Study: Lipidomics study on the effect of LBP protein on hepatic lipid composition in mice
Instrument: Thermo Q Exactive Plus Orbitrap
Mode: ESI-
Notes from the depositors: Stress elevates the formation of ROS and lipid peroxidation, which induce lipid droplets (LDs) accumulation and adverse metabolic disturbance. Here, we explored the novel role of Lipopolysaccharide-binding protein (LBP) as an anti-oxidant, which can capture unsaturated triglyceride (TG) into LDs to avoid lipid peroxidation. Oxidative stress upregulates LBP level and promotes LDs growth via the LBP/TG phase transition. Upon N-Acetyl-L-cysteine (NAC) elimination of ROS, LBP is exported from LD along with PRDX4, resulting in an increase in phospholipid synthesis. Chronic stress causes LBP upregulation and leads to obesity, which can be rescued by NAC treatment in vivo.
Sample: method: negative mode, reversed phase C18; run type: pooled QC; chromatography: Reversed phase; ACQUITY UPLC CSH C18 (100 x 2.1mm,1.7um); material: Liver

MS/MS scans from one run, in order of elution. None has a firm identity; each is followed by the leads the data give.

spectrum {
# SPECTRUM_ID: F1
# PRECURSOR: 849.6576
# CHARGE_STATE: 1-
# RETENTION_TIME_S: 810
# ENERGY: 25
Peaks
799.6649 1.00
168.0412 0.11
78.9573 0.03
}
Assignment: Best ion formula, uncertain: C47H95ClN2O6P-.

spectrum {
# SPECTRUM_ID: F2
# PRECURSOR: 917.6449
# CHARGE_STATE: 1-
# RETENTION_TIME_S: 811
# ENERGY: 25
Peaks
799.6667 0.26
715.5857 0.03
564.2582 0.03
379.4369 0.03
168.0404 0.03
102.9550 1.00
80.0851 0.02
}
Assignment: Best ion formula, uncertain: C48H96ClN2NaO8P-. Another ion of the same compound would help confirm this.
Annotated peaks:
- m/z 102.9550 HNaO3P-

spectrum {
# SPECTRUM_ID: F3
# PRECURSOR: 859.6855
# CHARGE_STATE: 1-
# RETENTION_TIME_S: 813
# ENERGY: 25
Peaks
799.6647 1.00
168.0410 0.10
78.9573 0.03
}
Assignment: C48H96N2O8P-; most likely C47H95N2O6P as [M+HCOO]-. No structure assigned.
Annotated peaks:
- m/z 799.6647 C46H92N2O6P- (C2H4O2 lost)
- m/z 168.0410 C4H11NO4P-

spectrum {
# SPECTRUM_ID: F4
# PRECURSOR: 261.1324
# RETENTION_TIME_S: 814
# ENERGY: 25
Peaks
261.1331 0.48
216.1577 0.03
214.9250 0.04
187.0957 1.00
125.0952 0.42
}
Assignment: Best ion formula, uncertain: C12H21O6-.
Annotated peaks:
- m/z 261.1331 C12H21O6- precursor
- m/z 187.0957 C9H15O4- (C3H6O2 lost)

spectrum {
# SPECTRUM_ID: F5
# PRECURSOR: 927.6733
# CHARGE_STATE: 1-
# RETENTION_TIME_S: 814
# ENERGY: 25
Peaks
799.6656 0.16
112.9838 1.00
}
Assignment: Best ion formula, uncertain: C49H97N2NaO10P-. Another ion of the same compound would help confirm this.
Annotated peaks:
- m/z 799.6656 C46H92N2O6P- (C3H5NaO4 lost)
- m/z 112.9838 C2H2NaO4-

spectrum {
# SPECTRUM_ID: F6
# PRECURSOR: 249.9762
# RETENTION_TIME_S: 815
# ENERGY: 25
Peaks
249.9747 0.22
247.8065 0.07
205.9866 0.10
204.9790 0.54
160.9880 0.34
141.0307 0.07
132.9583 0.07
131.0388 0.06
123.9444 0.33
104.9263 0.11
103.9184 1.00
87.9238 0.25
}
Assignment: Reads as inorganic or metal-containing ion.

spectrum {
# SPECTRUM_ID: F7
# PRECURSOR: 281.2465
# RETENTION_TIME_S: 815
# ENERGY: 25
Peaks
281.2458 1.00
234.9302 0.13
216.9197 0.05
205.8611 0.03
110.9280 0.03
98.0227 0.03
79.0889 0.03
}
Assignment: Best ion formula, uncertain: C18H33O2-. May be an in-source fragment.

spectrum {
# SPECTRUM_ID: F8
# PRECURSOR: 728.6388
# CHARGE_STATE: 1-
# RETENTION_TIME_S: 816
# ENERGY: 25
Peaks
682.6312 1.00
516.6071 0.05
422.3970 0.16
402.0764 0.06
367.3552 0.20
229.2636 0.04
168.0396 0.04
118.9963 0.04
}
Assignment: Best ion formula, uncertain: C43H86NO7-. Class: Sphingolipids.
Annotated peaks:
- m/z 682.6312 C42H84NO5- (CH2O2 lost)
- m/z 422.3970 C27H52NO2-
- m/z 367.3552 C24H47O2-

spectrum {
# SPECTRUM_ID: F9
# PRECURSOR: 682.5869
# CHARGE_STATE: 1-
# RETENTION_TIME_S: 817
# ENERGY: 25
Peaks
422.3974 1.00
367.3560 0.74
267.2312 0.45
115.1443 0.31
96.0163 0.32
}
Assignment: Best ion formula, uncertain: C42H81ClNO3-. Another ion of the same compound would help confirm this.
Annotated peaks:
- m/z 422.3974 C27H52NO2-
- m/z 367.3560 C24H47O2-
- m/z 267.2312 C17H31O2-

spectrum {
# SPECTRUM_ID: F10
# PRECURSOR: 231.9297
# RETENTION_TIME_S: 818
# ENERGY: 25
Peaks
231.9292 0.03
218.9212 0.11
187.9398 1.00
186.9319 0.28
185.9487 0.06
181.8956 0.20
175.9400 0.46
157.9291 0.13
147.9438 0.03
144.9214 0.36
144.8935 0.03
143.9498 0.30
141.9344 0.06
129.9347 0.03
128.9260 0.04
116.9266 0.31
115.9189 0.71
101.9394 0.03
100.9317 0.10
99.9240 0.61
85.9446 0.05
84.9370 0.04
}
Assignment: Reads as inorganic or metal-containing ion.

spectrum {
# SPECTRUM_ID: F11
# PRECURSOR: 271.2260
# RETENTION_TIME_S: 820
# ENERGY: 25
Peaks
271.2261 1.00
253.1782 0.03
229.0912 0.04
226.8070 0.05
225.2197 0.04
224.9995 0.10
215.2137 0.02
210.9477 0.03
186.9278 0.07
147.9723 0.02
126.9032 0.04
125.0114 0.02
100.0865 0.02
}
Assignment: Best ion formula, uncertain: C16H31O3-.

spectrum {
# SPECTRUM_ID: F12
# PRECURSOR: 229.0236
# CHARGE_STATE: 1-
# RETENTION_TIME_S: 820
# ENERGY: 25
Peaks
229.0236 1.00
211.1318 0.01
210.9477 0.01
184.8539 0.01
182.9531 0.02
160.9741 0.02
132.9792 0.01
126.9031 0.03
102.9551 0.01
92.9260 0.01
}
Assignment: Reads as inorganic or metal-containing ion.

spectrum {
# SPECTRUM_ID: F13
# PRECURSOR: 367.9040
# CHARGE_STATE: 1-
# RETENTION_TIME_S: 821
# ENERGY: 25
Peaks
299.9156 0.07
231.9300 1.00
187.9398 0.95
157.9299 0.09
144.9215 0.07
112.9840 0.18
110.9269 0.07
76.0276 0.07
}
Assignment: Reads as inorganic or metal-containing ion.

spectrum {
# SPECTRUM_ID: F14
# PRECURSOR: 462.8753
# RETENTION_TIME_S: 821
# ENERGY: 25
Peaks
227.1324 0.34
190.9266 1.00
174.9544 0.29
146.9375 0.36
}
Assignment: Reads as inorganic or metal-containing ion.

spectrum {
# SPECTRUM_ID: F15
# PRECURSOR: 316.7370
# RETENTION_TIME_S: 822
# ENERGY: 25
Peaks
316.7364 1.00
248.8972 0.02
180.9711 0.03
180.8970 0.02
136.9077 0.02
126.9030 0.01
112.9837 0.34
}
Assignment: Reads as inorganic or metal-containing ion. The spectrum may be mixed.

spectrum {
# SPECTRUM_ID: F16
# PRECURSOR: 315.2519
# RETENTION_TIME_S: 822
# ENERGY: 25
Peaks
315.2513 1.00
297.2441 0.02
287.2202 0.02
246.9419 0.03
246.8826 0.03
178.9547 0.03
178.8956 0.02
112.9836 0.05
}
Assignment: Best ion formula, uncertain: C18H35O4-. A better scan would help confirm this.

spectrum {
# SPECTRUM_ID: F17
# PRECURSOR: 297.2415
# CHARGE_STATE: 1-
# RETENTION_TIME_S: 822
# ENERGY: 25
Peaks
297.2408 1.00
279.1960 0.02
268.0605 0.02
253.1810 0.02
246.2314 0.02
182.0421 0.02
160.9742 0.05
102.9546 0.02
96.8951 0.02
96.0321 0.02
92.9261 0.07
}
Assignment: Best ion formula, uncertain: C18H33O3-.

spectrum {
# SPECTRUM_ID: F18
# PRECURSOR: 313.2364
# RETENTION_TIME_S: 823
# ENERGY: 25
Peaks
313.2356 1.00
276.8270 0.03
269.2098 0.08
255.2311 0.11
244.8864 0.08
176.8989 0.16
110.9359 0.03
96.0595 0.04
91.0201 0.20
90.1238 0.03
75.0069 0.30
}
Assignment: Best ion formula, uncertain: C18H33O4-.

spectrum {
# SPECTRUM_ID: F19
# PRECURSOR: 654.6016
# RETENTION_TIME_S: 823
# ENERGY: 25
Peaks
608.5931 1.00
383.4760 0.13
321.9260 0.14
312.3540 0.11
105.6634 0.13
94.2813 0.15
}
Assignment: Best ion formula, uncertain: C40H80NO5-. Class: Sphingolipids.
Annotated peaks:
- m/z 608.5931 C39H78NO3- (CH2O2 lost)
